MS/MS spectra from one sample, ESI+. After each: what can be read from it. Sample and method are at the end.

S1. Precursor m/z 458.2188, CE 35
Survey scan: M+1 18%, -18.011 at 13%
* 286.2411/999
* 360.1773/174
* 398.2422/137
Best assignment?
Tentative formulas, best first: C17H38N3O7P2+ (score 0.27, explains 62%). Observed at 4568 s.

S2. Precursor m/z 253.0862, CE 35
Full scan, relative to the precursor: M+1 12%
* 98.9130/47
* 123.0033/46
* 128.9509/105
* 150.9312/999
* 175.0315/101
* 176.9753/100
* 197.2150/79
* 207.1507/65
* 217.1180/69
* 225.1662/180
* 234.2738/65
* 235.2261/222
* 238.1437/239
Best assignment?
Best ion formula, uncertain: C16H13O3+. This scan alone may not settle the call. Much of the strong signal is not assigned to this ion. Observed at 4624 s.

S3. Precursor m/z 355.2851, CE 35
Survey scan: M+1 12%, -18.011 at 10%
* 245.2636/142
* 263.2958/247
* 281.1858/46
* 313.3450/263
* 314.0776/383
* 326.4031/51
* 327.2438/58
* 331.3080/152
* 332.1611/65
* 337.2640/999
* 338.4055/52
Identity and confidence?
Best ion formula, uncertain: C21H39O4+. This scan alone may not settle the call. Much of the strong signal is not assigned to this ion. Observed at 4642 s.

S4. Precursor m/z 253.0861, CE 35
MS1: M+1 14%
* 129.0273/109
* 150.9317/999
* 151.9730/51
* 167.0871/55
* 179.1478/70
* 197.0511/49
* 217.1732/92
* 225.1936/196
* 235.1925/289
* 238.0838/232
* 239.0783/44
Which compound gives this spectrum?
Best ion formula, uncertain: C16H13O3+. This scan alone may not settle the call. Much of the strong signal is not assigned to this ion. Observed at 4655 s.

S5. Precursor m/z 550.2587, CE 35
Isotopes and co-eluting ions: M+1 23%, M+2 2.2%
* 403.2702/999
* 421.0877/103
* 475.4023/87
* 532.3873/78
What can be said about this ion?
Tentative formulas, best first: C30H39F3NO3S+ (score 0.18, explains 53%). Observed at 4657 s.

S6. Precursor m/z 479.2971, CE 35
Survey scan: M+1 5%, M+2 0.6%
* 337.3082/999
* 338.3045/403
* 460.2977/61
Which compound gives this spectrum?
Best ion formula, uncertain: C23H45NO7P+. The selected precursor is its M+1 isotope peak. Observed at 4670 s.

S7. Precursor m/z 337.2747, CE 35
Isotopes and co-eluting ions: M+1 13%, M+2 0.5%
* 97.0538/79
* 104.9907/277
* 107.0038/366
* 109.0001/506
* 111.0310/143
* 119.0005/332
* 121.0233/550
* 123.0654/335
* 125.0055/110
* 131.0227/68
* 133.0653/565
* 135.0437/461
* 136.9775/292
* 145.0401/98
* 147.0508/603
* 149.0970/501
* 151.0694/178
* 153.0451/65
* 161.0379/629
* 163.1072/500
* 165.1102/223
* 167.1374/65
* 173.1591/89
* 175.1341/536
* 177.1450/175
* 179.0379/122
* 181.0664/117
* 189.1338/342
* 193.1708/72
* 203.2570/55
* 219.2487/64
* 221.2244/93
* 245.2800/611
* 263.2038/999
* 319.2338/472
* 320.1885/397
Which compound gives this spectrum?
Unassigned. Observed at 4679 s.

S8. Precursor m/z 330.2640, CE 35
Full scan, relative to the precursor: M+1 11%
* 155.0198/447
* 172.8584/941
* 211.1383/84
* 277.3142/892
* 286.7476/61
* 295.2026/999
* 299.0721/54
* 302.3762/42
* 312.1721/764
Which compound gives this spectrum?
Best ion formula, uncertain: C18H36NO4+. Much of the strong signal is not assigned to this ion. Observed at 4739 s.

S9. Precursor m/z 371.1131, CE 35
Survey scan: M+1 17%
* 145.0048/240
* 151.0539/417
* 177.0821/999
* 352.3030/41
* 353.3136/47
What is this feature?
Tentative formulas, best first: C12H25N2O7P2+ (score 0.21, explains 59%). Observed at 4788 s.

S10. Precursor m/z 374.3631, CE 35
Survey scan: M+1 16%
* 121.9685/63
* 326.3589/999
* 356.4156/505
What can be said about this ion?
Best ion formula, uncertain: C22H48NO3+. This scan alone may not settle the call. Much of the strong signal is not assigned to this ion. Observed at 4793 s.

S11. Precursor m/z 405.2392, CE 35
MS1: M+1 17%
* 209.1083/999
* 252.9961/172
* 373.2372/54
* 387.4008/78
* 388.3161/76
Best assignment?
Tentative formulas, best first: C20H38O6P+ (score 0.12, explains 34%). Observed at 4799 s.

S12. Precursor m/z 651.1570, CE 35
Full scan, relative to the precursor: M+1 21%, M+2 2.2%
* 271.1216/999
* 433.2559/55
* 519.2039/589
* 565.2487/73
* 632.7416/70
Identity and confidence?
Ion formula C29H31O17+; adduct and structure open. This scan alone may not settle the call. Much of the strong signal is not assigned to this ion. Observed at 4804 s.

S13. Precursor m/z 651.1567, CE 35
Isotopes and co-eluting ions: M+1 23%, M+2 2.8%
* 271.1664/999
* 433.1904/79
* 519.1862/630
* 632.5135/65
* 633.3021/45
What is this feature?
Tentative formulas, best first: C21H37N2O17P2+ (score 0.25, explains 61%). Observed at 4839 s.

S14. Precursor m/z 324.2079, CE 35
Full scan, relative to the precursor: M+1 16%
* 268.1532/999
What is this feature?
Best ion formula, uncertain: C20H26N3O+. This scan alone may not settle the call. Much of the strong signal is not assigned to this ion. Observed at 4890 s.

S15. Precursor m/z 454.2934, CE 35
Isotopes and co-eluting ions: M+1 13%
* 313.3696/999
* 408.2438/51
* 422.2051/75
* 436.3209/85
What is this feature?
Best ion formula, uncertain: C21H45NO7P+. This scan alone may not settle the call. Much of the strong signal is not assigned to this ion. Observed at 4900 s.

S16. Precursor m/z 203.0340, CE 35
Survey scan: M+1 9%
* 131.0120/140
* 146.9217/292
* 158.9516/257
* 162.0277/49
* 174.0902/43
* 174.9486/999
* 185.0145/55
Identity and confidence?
Ion formula C11H7O4+; adduct and structure open. This scan alone may not settle the call. Much of the strong signal is not assigned to this ion. Observed at 4960 s.

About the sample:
Listed for the study as a whole: Petroselinum crispum, blank sample
Acquired on: LTQ-FT (Thermo Fisher Scientific)
This injection: treatment: cultivation shelf grown; cultivar: Paramount; organism: Petroselinum crispum
Dataset: LC-MS analysis of parsley
Repository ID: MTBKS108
